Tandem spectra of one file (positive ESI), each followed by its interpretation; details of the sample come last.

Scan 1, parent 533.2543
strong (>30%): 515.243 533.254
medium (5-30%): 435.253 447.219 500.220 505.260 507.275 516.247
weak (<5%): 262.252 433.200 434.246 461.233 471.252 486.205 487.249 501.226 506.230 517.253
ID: C33H33N4O3+; most likely C33H32N4O3 as [M+H]+. No structure assigned. Class: Tetrapyrroles and derivatives. A better scan would help confirm this. Estimated probability 0.75. Observed at 17.2 min.
Fragment ions: 435.253: C29H31N4+ (loss of C4H2O3); 447.219: C29H27N4O+ (loss of C4H6O2); 461.233: C30H29N4O+ (loss of C3H4O2); 487.249: C32H31N4O+ (loss of CH2O2); 500.220: C32H28N4O2+•; 505.260: C32H33N4O2+ (loss of CO); 515.243: C33H31N4O2+ (loss of H2O); 533.254: C33H33N4O3+ (precursor)

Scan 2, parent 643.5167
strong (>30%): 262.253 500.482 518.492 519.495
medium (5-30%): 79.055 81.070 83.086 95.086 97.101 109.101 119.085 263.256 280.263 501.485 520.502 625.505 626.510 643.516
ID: C36H72N2O5P+; most likely C36H71N2O5P as [M+H]+. No structure assigned. Estimated probability 0.70. Observed at 17.2 min.
Possible structures for C36H71N2O5P [M+H]+ (probability): CCCCCCCCCC=CCCC=CC(O)C(COP(=O)(O)CCN)NC(=O)CCCCCCCCCCCCCCC: 57%; something else: 43%
Fragment ions: 79.055: C6H7+; 81.070: C6H9+; 83.086: C6H11+; 95.086: C7H11+; 97.101: C7H13+; 109.101: C8H13+; 119.085: C9H11+; 262.253: C18H32N+; 280.263: C18H34NO+; 500.482: C34H62NO+; 518.492: C34H64NO2+; 625.505: C36H70N2O4P+ (loss of H2O); 643.516: C36H72N2O5P+ (precursor)

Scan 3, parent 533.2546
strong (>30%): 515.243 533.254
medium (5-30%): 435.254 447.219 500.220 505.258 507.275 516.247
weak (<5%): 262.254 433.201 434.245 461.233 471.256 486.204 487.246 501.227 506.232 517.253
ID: C33H33N4O3+; most likely C33H32N4O3 as [M+H]+. No structure assigned. Class: Tetrapyrroles and derivatives. A better scan would help confirm this. Estimated probability 0.73. Observed at 17.2 min.
Fragment ions: 433.201: C28H25N4O+; 435.254: C29H31N4+ (loss of C4H2O3); 447.219: C29H27N4O+ (loss of C4H6O2); 461.233: C30H29N4O+ (loss of C3H4O2); 471.256: C32H31N4+ (loss of CH2O3); 500.220: C32H28N4O2+•; 501.227: C32H29N4O2+ (loss of CH4O); 505.258: C32H33N4O2+ (loss of CO); 515.243: C33H31N4O2+ (loss of H2O); 533.254: C33H33N4O3+ (precursor)

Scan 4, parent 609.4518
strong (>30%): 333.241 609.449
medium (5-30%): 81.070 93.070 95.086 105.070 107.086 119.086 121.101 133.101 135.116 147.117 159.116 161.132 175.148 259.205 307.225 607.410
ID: Tentative composition C39H61O5+. Observed at 17.2 min.
Fragment ions: 81.070: C6H9+; 93.070: C7H9+; 95.086: C7H11+; 105.070: C8H9+; 107.086: C8H11+; 119.086: C9H11+; 121.101: C9H13+; 133.101: C10H13+; 135.116: C10H15+; 147.117: C11H15+; 159.116: C12H15+; 161.132: C12H17+; 175.148: C13H19+; 259.205: C18H27O+; 307.225: C19H31O3+; 333.241: C21H33O3+; 609.449: C39H61O5+ (precursor)

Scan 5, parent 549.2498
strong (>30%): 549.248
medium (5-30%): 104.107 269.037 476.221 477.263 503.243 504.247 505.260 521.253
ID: Tentative composition C33H33N4O4+. Estimated probability 0.58. Observed at 17.2 min.
Possible structures for C33H32N4O4 [M+H]+ (probability): C=Cc1c(C)c2cc3nc4c5c6[nH]c(cc7nc(cc1[nH]2)C(C)=C7CC)c(C)c6C(=O)OC5(O)C(=O)CCC4C3C: 9%; C=CC1=C(C)c2cc3[nH]c(c4c5[nH]c(cc6nc(cc1n2)C(C)=C6CC)c(C)c5C(=O)OC4=O)C(CCC=O)C3C (in silico): 5%; something else: 86%
Fragment ions: 104.107: C5H14NO+; 476.221: C32H30NO3+ (loss of CH3N3O); 477.263: C31H33N4O+ (loss of C2O3); 503.243: C32H31N4O2+ (loss of CH2O2); 505.260: C32H33N4O2+ (loss of CO2); 521.253: C32H33N4O3+ (loss of CO); 549.248: C33H33N4O4+ (precursor)

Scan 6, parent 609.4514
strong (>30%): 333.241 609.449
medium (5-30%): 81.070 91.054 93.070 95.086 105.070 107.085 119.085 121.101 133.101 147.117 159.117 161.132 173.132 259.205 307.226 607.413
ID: Tentative composition C39H61O5+. Observed at 17.2 min.
Fragment ions: 81.070: C6H9+; 91.054: C7H7+; 93.070: C7H9+; 95.086: C7H11+; 105.070: C8H9+; 107.085: C8H11+; 119.085: C9H11+; 121.101: C9H13+; 133.101: C10H13+; 147.117: C11H15+; 159.117: C12H15+; 161.132: C12H17+; 173.132: C13H17+; 259.205: C18H27O+; 307.226: C19H31O3+; 333.241: C21H33O3+; 609.449: C39H61O5+ (precursor)

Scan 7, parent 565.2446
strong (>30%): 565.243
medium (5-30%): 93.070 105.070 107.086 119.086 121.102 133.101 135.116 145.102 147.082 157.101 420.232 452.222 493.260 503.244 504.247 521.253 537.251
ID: Losses from the precursor: CO to 537.251. Fragments with one fitting formula: 157.101 C12H13+, 135.116 C10H15+, 133.101 C10H13+, 121.102 C9H13+, 119.086 C9H11+, 107.086 C8H11+, 105.070 C8H9+, 93.070 C7H9+. Observed at 17.2 min.

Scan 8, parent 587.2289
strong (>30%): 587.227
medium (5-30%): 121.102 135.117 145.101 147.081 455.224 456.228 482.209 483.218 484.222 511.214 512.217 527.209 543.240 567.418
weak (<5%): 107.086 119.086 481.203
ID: Tentative composition C35H31N4O5+. Estimated probability 0.59. Observed at 17.2 min.
Possible structures for C35H30N4O5 [M+H]+ (probability): C=CC1=C(C)c2cc3[nH]c(cc4nc(c5c6[nH]c(cc1n2)c(C)c6C(=O)C5C(=O)OC)C(C=CC(=O)O)=C4C)c(C)c3C=C: 11%; C=CC1=C(C)c2cc3[nH]c(cc4nc(c5c6[nH]c(cc1n2)c(C)c6C(=O)C5C(=O)OC)C(C=CC1OO1)=C4C)c(C)c3C=C: 4%; something else: 85%
Fragment ions: 107.086: C8H11+; 119.086: C9H11+; 121.102: C9H13+; 135.117: C10H15+; 145.101: C11H13+; 147.081: C10H11O+; 511.214: C33H27N4O2+ (loss of C2H4O3); 527.209: C33H27N4O3+ (loss of C2H4O2); 543.240: C34H31N4O3+ (loss of CO2); 587.227: C35H31N4O5+ (precursor)

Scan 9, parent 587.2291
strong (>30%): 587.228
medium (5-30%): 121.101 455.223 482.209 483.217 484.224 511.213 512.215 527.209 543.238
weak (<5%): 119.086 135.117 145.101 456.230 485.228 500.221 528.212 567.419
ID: Tentative composition C35H31N4O5+. Estimated probability 0.59. Observed at 17.3 min.
Possible structures for C35H30N4O5 [M+H]+ (probability): C=CC1=C(C)c2cc3[nH]c(cc4nc(c5c6[nH]c(cc1n2)c(C)c6C(=O)C5C(=O)OC)C(C=CC(=O)O)=C4C)c(C)c3C=C: 11%; C=CC1=C(C)c2cc3[nH]c(cc4nc(c5c6[nH]c(cc1n2)c(C)c6C(=O)C5C(=O)OC)C(C=CC1OO1)=C4C)c(C)c3C=C: 4%; something else: 85%
Fragment ions: 119.086: C9H11+; 121.101: C9H13+; 135.117: C10H15+; 145.101: C11H13+; 500.221: C34H30NO3+ (loss of CHN3O2); 511.213: C33H27N4O2+ (loss of C2H4O3); 527.209: C33H27N4O3+ (loss of C2H4O2); 543.238: C34H31N4O3+ (loss of CO2); 587.228: C35H31N4O5+ (precursor)

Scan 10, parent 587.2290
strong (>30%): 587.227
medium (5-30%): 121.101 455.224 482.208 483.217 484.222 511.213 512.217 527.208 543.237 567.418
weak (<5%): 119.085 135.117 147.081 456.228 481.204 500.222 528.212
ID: Tentative composition C35H31N4O5+. Estimated probability 0.59. Observed at 17.3 min.
Possible structures for C35H30N4O5 [M+H]+ (probability): C=CC1=C(C)c2cc3[nH]c(cc4nc(c5c6[nH]c(cc1n2)c(C)c6C(=O)C5C(=O)OC)C(C=CC(=O)O)=C4C)c(C)c3C=C: 11%; C=CC1=C(C)c2cc3[nH]c(cc4nc(c5c6[nH]c(cc1n2)c(C)c6C(=O)C5C(=O)OC)C(C=CC1OO1)=C4C)c(C)c3C=C: 4%; something else: 85%
Fragment ions: 119.085: C9H11+; 121.101: C9H13+; 135.117: C10H15+; 147.081: C10H11O+; 482.208: C29H28N3O4+; 500.222: C34H30NO3+ (loss of CHN3O2); 511.213: C33H27N4O2+ (loss of C2H4O3); 527.208: C33H27N4O3+ (loss of C2H4O2); 543.237: C34H31N4O3+ (loss of CO2); 587.227: C35H31N4O5+ (precursor)

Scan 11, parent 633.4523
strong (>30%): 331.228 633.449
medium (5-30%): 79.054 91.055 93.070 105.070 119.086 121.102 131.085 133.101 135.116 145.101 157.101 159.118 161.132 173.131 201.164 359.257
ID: Tentative composition C41H61O5+. Observed at 17.3 min.
Fragment ions: 79.054: C6H7+; 91.055: C7H7+; 93.070: C7H9+; 105.070: C8H9+; 119.086: C9H11+; 121.102: C9H13+; 131.085: C10H11+; 133.101: C10H13+; 135.116: C10H15+; 145.101: C11H13+; 157.101: C12H13+; 159.118: C12H15+; 161.132: C12H17+; 201.164: C15H21+; 331.228: C21H31O3+; 359.257: C23H35O3+; 633.449: C41H61O5+ (precursor)

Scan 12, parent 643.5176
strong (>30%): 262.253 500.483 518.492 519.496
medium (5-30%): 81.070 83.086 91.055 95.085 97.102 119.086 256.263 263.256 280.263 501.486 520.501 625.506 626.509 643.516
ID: C36H72N2O5P+; most likely C36H71N2O5P as [M+H]+. No structure assigned. Estimated probability 0.70. Observed at 17.4 min.
Possible structures for C36H71N2O5P [M+H]+ (probability): CCCCCCCCCC=CCCC=CC(O)C(COP(=O)(O)CCN)NC(=O)CCCCCCCCCCCCCCC: 57%; something else: 43%
Fragment ions: 81.070: C6H9+; 83.086: C6H11+; 91.055: C7H7+; 95.085: C7H11+; 97.102: C7H13+; 119.086: C9H11+; 256.263: C16H34NO+; 262.253: C18H32N+; 280.263: C18H34NO+; 500.483: C34H62NO+; 518.492: C34H64NO2+; 625.506: C36H70N2O4P+ (loss of H2O); 643.516: C36H72N2O5P+ (precursor)

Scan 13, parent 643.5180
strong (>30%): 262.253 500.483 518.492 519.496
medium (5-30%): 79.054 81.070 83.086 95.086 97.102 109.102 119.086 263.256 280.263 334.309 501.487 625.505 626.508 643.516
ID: C36H72N2O5P+; most likely C36H71N2O5P as [M+H]+. No structure assigned. Estimated probability 0.70. Observed at 17.4 min.
Possible structures for C36H71N2O5P [M+H]+ (probability): CCCCCCCCCC=CCCC=CC(O)C(COP(=O)(O)CCN)NC(=O)CCCCCCCCCCCCCCC: 57%; something else: 43%
Fragment ions: 79.054: C6H7+; 81.070: C6H9+; 83.086: C6H11+; 95.086: C7H11+; 97.102: C7H13+; 109.102: C8H13+; 119.086: C9H11+; 262.253: C18H32N+; 280.263: C18H34NO+; 334.309: C22H40NO+; 500.483: C34H62NO+; 518.492: C34H64NO2+; 625.505: C36H70N2O4P+ (loss of H2O); 643.516: C36H72N2O5P+ (precursor)

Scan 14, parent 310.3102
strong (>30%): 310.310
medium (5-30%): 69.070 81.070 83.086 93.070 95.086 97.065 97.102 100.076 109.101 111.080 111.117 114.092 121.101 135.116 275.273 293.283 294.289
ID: C20H40NO+; most likely C20H39NO as [M+H]+. No structure assigned. Estimated probability 0.82. Observed at 17.4 min.
Fragment ions: 69.070: C5H9+; 81.070: C6H9+; 83.086: C6H11+; 93.070: C7H9+; 95.086: C7H11+; 97.065: C6H9O+; 97.102: C7H13+; 100.076: C5H10NO+; 109.101: C8H13+; 111.080: C7H11O+; 111.117: C8H15+; 114.092: C6H12NO+; 121.101: C9H13+; 135.116: C10H15+; 275.273: C20H35+ (loss of H2O + NH3); 293.283: C20H37O+ (loss of NH3); 310.310: C20H40NO+ (precursor)

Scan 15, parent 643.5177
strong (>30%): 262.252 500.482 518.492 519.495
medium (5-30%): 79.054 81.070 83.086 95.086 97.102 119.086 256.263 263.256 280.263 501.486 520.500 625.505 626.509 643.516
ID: C36H72N2O5P+; most likely C36H71N2O5P as [M+H]+. No structure assigned. Estimated probability 0.70. Observed at 17.4 min.
Possible structures for C36H71N2O5P [M+H]+ (probability): CCCCCCCCCC=CCCC=CC(O)C(COP(=O)(O)CCN)NC(=O)CCCCCCCCCCCCCCC: 57%; something else: 43%
Fragment ions: 79.054: C6H7+; 81.070: C6H9+; 83.086: C6H11+; 95.086: C7H11+; 97.102: C7H13+; 119.086: C9H11+; 256.263: C16H34NO+; 262.252: C18H32N+; 280.263: C18H34NO+; 500.482: C34H62NO+; 518.492: C34H64NO2+; 625.505: C36H70N2O4P+ (loss of H2O); 643.516: C36H72N2O5P+ (precursor)

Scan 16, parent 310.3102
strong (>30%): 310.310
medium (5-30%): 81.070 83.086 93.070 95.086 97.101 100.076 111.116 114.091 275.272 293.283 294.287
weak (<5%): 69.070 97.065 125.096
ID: C20H40NO+; most likely C20H39NO as [M+H]+. No structure assigned. Estimated probability 0.81. Observed at 17.5 min.
Fragment ions: 69.070: C5H9+; 81.070: C6H9+; 83.086: C6H11+; 93.070: C7H9+; 95.086: C7H11+; 97.065: C6H9O+; 97.101: C7H13+; 100.076: C5H10NO+; 111.116: C8H15+; 114.091: C6H12NO+; 125.096: C8H13O+; 293.283: C20H37O+ (loss of NH3); 310.310: C20H40NO+ (precursor)

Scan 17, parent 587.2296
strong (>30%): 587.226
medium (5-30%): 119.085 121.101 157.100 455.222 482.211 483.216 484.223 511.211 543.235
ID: Tentative composition C35H31N4O5+. A better scan would help confirm this. Estimated probability 0.67. Observed at 17.5 min.
Possible structures for C35H30N4O5 [M+H]+ (probability): C=CC1=C(C)c2cc3[nH]c(c(C=CC(=O)O)c3C)c3c4nc(cc5[nH]c(cc1n2)c(C)c5C=C)C(C)=C4C(=O)C3C(=O)OC: 27%; something else: 73%
Fragment ions: 119.085: C9H11+; 121.101: C9H13+; 157.100: C12H13+; 482.211: C34H28NO2+; 511.211: C33H27N4O2+ (loss of C2H4O3); 587.226: C35H31N4O5+ (precursor)

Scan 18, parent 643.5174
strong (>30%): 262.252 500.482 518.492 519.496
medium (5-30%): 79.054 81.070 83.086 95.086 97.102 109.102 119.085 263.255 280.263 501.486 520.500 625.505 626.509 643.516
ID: C36H72N2O5P+; most likely C36H71N2O5P as [M+H]+. No structure assigned. Estimated probability 0.70. Observed at 17.6 min.
Possible structures for C36H71N2O5P [M+H]+ (probability): CCCCCCCCCC=CCCC=CC(O)C(COP(=O)(O)CCN)NC(=O)CCCCCCCCCCCCCCC: 57%; something else: 43%
Fragment ions: 79.054: C6H7+; 81.070: C6H9+; 83.086: C6H11+; 95.086: C7H11+; 97.102: C7H13+; 109.102: C8H13+; 119.085: C9H11+; 262.252: C18H32N+; 280.263: C18H34NO+; 500.482: C34H62NO+; 518.492: C34H64NO2+; 625.505: C36H70N2O4P+ (loss of H2O); 643.516: C36H72N2O5P+ (precursor)

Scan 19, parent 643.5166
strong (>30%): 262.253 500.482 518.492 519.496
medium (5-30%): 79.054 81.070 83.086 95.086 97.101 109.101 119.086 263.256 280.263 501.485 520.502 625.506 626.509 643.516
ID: C36H72N2O5P+; most likely C36H71N2O5P as [M+H]+. No structure assigned. Estimated probability 0.70. Observed at 17.7 min.
Possible structures for C36H71N2O5P [M+H]+ (probability): CCCCCCCCCC=CCCC=CC(O)C(COP(=O)(O)CCN)NC(=O)CCCCCCCCCCCCCCC: 57%; something else: 43%
Fragment ions: 79.054: C6H7+; 81.070: C6H9+; 83.086: C6H11+; 95.086: C7H11+; 97.101: C7H13+; 109.101: C8H13+; 119.086: C9H11+; 262.253: C18H32N+; 280.263: C18H34NO+; 500.482: C34H62NO+; 518.492: C34H64NO2+; 625.506: C36H70N2O4P+ (loss of H2O); 643.516: C36H72N2O5P+ (precursor)

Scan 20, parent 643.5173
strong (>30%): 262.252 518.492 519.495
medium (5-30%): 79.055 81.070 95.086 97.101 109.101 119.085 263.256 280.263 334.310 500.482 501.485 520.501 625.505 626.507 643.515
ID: C36H72N2O5P+; most likely C36H71N2O5P as [M+H]+. No structure assigned. Estimated probability 0.70. Observed at 17.7 min.
Possible structures for C36H71N2O5P [M+H]+ (probability): CCCCCCCCCC=CCCC=CC(O)C(COP(=O)(O)CCN)NC(=O)CCCCCCCCCCCCCCC: 57%; something else: 43%
Fragment ions: 79.055: C6H7+; 81.070: C6H9+; 95.086: C7H11+; 97.101: C7H13+; 109.101: C8H13+; 119.085: C9H11+; 262.252: C18H32N+; 280.263: C18H34NO+; 334.310: C22H40NO+; 500.482: C34H62NO+; 518.492: C34H64NO2+; 625.505: C36H70N2O4P+ (loss of H2O); 643.515: C36H72N2O5P+ (precursor)

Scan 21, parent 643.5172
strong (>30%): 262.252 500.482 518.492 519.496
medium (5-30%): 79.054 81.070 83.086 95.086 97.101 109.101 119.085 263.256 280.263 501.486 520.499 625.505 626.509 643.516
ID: C36H72N2O5P+; most likely C36H71N2O5P as [M+H]+. No structure assigned. Estimated probability 0.70. Observed at 17.9 min.
Possible structures for C36H71N2O5P [M+H]+ (probability): CCCCCCCCCC=CCCC=CC(O)C(COP(=O)(O)CCN)NC(=O)CCCCCCCCCCCCCCC: 57%; something else: 43%
Fragment ions: 79.054: C6H7+; 81.070: C6H9+; 83.086: C6H11+; 95.086: C7H11+; 97.101: C7H13+; 109.101: C8H13+; 119.085: C9H11+; 262.252: C18H32N+; 280.263: C18H34NO+; 500.482: C34H62NO+; 518.492: C34H64NO2+; 625.505: C36H70N2O4P+ (loss of H2O); 643.516: C36H72N2O5P+ (precursor)

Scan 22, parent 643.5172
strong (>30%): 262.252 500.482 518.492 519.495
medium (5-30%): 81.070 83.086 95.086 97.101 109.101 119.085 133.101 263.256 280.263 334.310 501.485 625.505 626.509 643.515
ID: C36H72N2O5P+; most likely C36H71N2O5P as [M+H]+. No structure assigned. Estimated probability 0.70. Observed at 17.9 min.
Possible structures for C36H71N2O5P [M+H]+ (probability): CCCCCCCCCC=CCCC=CC(O)C(COP(=O)(O)CCN)NC(=O)CCCCCCCCCCCCCCC: 57%; something else: 43%
Fragment ions: 81.070: C6H9+; 83.086: C6H11+; 95.086: C7H11+; 97.101: C7H13+; 109.101: C8H13+; 119.085: C9H11+; 133.101: C10H13+; 262.252: C18H32N+; 280.263: C18H34NO+; 334.310: C22H40NO+; 500.482: C34H62NO+; 518.492: C34H64NO2+; 625.505: C36H70N2O4P+ (loss of H2O); 643.515: C36H72N2O5P+ (precursor)

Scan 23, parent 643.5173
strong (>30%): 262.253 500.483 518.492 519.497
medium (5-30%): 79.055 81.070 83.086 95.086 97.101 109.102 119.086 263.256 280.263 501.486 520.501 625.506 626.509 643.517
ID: C36H72N2O5P+; most likely C36H71N2O5P as [M+H]+. No structure assigned. Estimated probability 0.70. Observed at 18.2 min.
Possible structures for C36H71N2O5P [M+H]+ (probability): CCCCCCCCCC=CCCC=CC(O)C(COP(=O)(O)CCN)NC(=O)CCCCCCCCCCCCCCC: 57%; something else: 43%
Fragment ions: 79.055: C6H7+; 81.070: C6H9+; 83.086: C6H11+; 95.086: C7H11+; 97.101: C7H13+; 109.102: C8H13+; 119.086: C9H11+; 262.253: C18H32N+; 280.263: C18H34NO+; 500.483: C34H62NO+; 518.492: C34H64NO2+; 625.506: C36H70N2O4P+ (loss of H2O); 643.517: C36H72N2O5P+ (precursor)

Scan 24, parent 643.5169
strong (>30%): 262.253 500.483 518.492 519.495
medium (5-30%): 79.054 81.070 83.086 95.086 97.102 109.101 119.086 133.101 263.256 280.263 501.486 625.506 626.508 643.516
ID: C36H72N2O5P+; most likely C36H71N2O5P as [M+H]+. No structure assigned. Estimated probability 0.70. Observed at 18.2 min.
Possible structures for C36H71N2O5P [M+H]+ (probability): CCCCCCCCCC=CCCC=CC(O)C(COP(=O)(O)CCN)NC(=O)CCCCCCCCCCCCCCC: 57%; something else: 43%
Fragment ions: 79.054: C6H7+; 81.070: C6H9+; 83.086: C6H11+; 95.086: C7H11+; 97.102: C7H13+; 109.101: C8H13+; 119.086: C9H11+; 133.101: C10H13+; 262.253: C18H32N+; 280.263: C18H34NO+; 500.483: C34H62NO+; 518.492: C34H64NO2+; 625.506: C36H70N2O4P+ (loss of H2O); 643.516: C36H72N2O5P+ (precursor)

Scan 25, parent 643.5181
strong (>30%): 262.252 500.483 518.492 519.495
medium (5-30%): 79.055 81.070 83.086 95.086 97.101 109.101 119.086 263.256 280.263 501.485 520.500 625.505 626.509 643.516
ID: C36H72N2O5P+; most likely C36H71N2O5P as [M+H]+. No structure assigned. Estimated probability 0.70. Observed at 18.2 min.
Possible structures for C36H71N2O5P [M+H]+ (probability): CCCCCCCCCC=CCCC=CC(O)C(COP(=O)(O)CCN)NC(=O)CCCCCCCCCCCCCCC: 57%; something else: 43%
Fragment ions: 79.055: C6H7+; 81.070: C6H9+; 83.086: C6H11+; 95.086: C7H11+; 97.101: C7H13+; 109.101: C8H13+; 119.086: C9H11+; 262.252: C18H32N+; 280.263: C18H34NO+; 500.483: C34H62NO+; 518.492: C34H64NO2+; 625.505: C36H70N2O4P+ (loss of H2O); 643.516: C36H72N2O5P+ (precursor)

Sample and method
Source: Orbicella faveolata
Instrument: impact II
Preparation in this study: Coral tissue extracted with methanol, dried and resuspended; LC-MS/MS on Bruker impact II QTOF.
Setting: Sand
Time: Winter
Material: coral tissue extract
Treatment: amoxicillin
Health: SCTLD present
Dataset: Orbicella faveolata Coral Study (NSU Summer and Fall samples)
